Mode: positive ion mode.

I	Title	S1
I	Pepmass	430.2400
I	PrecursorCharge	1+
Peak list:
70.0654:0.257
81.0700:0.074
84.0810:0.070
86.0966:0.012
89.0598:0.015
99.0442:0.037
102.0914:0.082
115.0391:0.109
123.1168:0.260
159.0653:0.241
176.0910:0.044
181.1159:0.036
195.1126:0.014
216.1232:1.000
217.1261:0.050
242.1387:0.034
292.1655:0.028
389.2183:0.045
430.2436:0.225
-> Small ions: 159.0653 C7H11O4+, 123.1168 C9H15+, 115.0391 C5H7O3+, 102.0914 C5H12NO+, 84.0810 C5H10N+, 81.0700 C6H9+, 70.0654 C4H8N+. Often a marker: 70.0654 (proline immonium); isomers are possible. Tentative formulas, best first: C19H37NNaO8+ 0.09. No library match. tR 188 s.

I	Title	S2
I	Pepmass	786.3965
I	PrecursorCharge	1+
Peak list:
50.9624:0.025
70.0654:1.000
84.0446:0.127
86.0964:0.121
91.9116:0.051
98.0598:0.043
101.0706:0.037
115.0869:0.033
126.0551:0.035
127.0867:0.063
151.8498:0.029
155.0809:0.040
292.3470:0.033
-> Small ions: 127.0867 C6H11N2O+, 86.0964 C5H12N+, 84.0446 C4H6NO+, 70.0654 C4H8N+. Often a marker: 70.0654 (proline immonium); isomers are possible. No formula scored well. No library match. tR 194 s.

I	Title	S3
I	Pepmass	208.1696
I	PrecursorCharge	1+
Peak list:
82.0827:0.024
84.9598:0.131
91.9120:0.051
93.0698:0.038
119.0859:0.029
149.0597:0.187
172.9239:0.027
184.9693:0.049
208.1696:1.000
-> Small ions: 119.0859 C9H11+, 93.0698 C7H9+. No formula scored well. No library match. tR 204 s.

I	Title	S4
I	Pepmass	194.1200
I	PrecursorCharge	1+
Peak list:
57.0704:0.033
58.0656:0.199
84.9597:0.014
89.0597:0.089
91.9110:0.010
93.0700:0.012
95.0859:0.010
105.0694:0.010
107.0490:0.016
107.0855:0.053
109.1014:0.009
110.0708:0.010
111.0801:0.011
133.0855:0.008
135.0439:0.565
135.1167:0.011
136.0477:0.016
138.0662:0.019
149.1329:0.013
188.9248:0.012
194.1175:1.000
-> Likely formula C11H15NO2 ([M+H]+, ion C11H16NO2+). (p = 0.81). tR 209 s.
Peak formulas, by exact mass: 194.1175 = precursor | 135.0439 = C8H7O2+ (loss of C3H9N) | 107.0855 = C8H11+ (loss of C3H5NO2) | 58.0656 = C3H8N+ | 57.0704 = C4H9+
Structure candidates for C11H15NO2 [M+H]+, most likely first: Butyl 4-aminobenzoate, CCCCOC(=O)c1ccc(N)cc1, p=0.20 | pentyl pyridine-4-carboxylate, CCCCCOC(=O)c1ccncc1, p=0.04 | none of these, p=0.76

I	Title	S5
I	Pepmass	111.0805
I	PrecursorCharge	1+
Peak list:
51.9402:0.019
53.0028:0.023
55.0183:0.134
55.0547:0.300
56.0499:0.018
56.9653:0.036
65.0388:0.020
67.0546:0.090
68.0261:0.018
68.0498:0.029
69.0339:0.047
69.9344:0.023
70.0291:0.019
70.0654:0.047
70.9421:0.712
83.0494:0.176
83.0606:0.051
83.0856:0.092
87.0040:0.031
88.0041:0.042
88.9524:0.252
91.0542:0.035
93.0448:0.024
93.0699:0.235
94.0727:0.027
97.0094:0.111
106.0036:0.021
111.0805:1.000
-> Tentative composition C7H11O+. tR 210 s.

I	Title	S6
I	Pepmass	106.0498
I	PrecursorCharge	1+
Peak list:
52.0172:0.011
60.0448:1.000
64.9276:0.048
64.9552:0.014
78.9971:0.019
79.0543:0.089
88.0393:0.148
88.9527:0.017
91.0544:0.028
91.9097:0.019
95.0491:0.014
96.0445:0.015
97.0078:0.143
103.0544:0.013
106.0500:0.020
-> [M+H]+ of C3H7NO3; best candidate, uncertain: SERINE, NC(CO)C(=O)O. Likely class: Carboxylic acids and derivatives. (p = 0.69). tR 226 s.
Peak formulas, by exact mass: 106.0500 = precursor | 88.0393 = C3H6NO2+ (loss of H2O) | 60.0448 = C2H6NO+ (loss of CH2O2)
Structure candidates for C3H7NO3 [M+H]+, most likely first: SERINE, NC(CO)C(=O)O, p=0.69 | none of these, p=0.31

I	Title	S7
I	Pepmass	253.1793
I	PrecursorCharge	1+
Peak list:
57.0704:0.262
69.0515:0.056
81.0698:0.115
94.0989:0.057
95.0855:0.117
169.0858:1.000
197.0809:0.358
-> Tentative composition C15H25O3+. (p = 0.87). tR 304 s.
Peak formulas, by exact mass: 169.0858 = C9H13O3+ (loss of C6H12) | 95.0855 = C7H11+ | 81.0698 = C6H9+ | 57.0704 = C4H9+

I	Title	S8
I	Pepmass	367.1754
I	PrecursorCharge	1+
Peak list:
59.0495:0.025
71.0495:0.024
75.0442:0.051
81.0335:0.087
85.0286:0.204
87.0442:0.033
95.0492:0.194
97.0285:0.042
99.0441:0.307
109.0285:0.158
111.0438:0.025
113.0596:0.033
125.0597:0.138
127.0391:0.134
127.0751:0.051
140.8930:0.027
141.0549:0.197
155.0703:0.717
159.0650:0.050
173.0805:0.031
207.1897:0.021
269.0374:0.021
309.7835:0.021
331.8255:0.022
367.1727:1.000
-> Tentative formulas, best first: C19H27O7+ 0.87. Under C19H27O7+: main product ions: 173.0805 C8H13O4+, 159.0650 C7H11O4+, 155.0703 C8H11O3+, 141.0549 C7H9O3+, 127.0751 C7H11O2+, 127.0391 C6H7O3+, 125.0597 C7H9O2+, 113.0596 C6H9O2+, 109.0285 C6H5O2+, 99.0441 C5H7O2+, 97.0285 C5H5O2+, 95.0492 C6H7O+, 87.0442 C4H7O2+, 85.0286 C4H5O2+, 81.0335 C5H5O+, 75.0442 C3H7O2+. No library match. tR 306 s.

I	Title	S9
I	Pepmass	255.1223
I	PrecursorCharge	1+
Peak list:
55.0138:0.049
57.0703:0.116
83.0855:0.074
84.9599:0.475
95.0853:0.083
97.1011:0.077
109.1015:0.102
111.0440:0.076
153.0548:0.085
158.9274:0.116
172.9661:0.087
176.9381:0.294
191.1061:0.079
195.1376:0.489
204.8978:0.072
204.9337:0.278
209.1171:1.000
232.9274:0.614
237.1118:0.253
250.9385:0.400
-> Tentative composition C13H19O5+. tR 312 s.

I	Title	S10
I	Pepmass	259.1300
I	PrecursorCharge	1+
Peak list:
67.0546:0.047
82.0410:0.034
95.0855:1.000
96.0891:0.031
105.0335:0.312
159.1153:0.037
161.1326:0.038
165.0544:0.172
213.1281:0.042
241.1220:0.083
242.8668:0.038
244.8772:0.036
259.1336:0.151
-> Tentative composition C16H19O3+. (p = 0.79). tR 337 s.
Peak formulas, by exact mass: 259.1336 = precursor | 241.1220 = C16H17O2+ (loss of H2O) | 213.1281 = C15H17O+ (loss of CH2O2) | 165.0544 = C9H9O3+ (loss of C7H10) | 105.0335 = C7H5O+ | 95.0855 = C7H11+ | 67.0546 = C5H7+

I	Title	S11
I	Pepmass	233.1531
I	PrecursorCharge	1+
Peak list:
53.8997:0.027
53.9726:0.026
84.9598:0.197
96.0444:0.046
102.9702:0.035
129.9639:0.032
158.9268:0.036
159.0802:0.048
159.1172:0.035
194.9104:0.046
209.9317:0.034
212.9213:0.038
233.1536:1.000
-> Ion formula C15H21O2+; adduct and structure open. This ion alone may not settle the call. tR 338 s.

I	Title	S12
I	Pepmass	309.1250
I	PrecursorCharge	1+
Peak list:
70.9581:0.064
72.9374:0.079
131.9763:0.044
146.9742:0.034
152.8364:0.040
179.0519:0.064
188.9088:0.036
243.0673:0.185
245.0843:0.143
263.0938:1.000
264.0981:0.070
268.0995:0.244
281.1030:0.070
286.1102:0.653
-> Reads as iron adduct ion (FeC14H25N2O2+). (p = 0.58). tR 353 s.

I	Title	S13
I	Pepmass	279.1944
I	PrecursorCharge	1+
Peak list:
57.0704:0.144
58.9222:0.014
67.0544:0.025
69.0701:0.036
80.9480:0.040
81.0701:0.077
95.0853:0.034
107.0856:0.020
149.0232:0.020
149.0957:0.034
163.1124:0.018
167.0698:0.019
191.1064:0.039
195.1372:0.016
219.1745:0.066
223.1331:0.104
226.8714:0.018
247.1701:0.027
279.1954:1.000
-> Tentative composition C17H27O3+. (p = 0.78). tR 358 s.
Peak formulas, by exact mass: 279.1954 = precursor | 247.1701 = C16H23O2+ (loss of CH4O) | 223.1331 = C13H19O3+ (loss of C4H8) | 219.1745 = C15H23O+ (loss of C2H4O2) | 195.1372 = C12H19O2+ (loss of C5H8O) | 191.1064 = C12H15O2+ (loss of C5H12O) | 167.0698 = C9H11O3+ | 163.1124 = C11H15O+ | 149.0957 = C10H13O+ | 107.0856 = C8H11+ | 95.0853 = C7H11+ | 81.0701 = C6H9+ | 69.0701 = C5H9+ | 67.0544 = C5H7+ | 57.0704 = C4H9+

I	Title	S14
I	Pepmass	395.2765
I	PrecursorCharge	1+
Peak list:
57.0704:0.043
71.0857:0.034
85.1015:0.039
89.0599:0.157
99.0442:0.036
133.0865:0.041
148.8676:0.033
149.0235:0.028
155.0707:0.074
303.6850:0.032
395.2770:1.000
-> Small ions: 155.0707 C8H11O3+, 133.0865 C6H13O3+, 99.0442 C5H7O2+, 89.0599 C4H9O2+, 85.1015 C6H13+, 71.0857 C5H11+, 57.0704 C4H9+. Often a marker: 133.0865 (polyethylene glycol unit), 89.0599 (polyethylene glycol unit); isomers are possible. Tentative formulas, best first: C21H40NaO5+ 0.16. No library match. tR 397 s.

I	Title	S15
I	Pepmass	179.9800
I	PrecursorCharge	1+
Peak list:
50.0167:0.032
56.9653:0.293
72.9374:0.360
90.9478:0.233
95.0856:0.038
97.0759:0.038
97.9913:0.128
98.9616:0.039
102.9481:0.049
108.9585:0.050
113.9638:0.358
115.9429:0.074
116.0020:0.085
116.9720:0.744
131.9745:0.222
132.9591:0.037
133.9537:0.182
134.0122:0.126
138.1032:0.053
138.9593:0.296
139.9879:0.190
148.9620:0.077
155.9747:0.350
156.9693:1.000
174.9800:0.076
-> Reads as inorganic or metal-containing ion. (p = 0.80). tR 398 s.

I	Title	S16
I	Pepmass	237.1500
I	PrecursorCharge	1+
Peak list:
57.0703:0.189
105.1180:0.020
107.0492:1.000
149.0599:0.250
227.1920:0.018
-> Small ions: 107.0492 C7H7O+, 57.0703 C4H9+. No formula scored well. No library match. tR 414 s.

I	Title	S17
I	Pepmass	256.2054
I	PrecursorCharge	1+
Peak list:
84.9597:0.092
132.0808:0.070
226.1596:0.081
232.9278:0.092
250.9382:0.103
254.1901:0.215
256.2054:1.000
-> Tentative composition C18H26N+. tR 425 s.

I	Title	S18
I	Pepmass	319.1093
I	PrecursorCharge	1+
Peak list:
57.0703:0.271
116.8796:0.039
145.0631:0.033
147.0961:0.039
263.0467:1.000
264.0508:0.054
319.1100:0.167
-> Mass differences fit C4H8 to 263.0467. Tentative formulas, best first: C17H20O4P+ 0.52; C18H20ClO3+ 0.17. If right, neutral C17H19O4P, [M+H]+. Under C17H20O4P+: peaks explained: 263.0467 C13H12O4P+, 57.0703 C4H9+. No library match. tR 451 s.

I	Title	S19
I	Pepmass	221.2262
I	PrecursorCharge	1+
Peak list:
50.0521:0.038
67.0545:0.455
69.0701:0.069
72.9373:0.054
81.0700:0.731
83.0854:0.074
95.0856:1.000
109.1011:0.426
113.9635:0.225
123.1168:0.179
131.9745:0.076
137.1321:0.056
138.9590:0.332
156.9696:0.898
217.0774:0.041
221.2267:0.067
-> Ion formula C16H29+; adduct and structure open. A better scan would help confirm this. (p = 0.98). tR 464 s.
Peak formulas, by exact mass: 221.2267 = precursor | 137.1321 = C10H17+ (loss of C6H12) | 123.1168 = C9H15+ (loss of C7H14) | 109.1011 = C8H13+ | 95.0856 = C7H11+ | 83.0854 = C6H11+ | 81.0700 = C6H9+ | 69.0701 = C5H9+ | 67.0545 = C5H7+

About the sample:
Organism: Homo sapiens
MS platform: Q Exactive
Preparation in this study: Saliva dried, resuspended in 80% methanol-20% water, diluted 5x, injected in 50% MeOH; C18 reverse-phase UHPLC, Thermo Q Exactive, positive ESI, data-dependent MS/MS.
Time: 19:00 h
Material: saliva
Extract: 80% methanol
Project: SEED - Saliva Dataset
